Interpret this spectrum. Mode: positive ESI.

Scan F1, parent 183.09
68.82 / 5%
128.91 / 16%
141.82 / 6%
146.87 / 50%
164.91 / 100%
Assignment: Tentative composition C6H15O6+. The call may need more than this one scan. Elutes at 74.6 min. CE 35.

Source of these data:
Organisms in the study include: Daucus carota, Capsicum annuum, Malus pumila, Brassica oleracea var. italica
Mass spectrometer: LTQ-FT (Thermo Fisher Scientific)
Run details: isolate: KDRI2022_SE62_KP001; tissue: fruit; organism: Malus pumila
Title: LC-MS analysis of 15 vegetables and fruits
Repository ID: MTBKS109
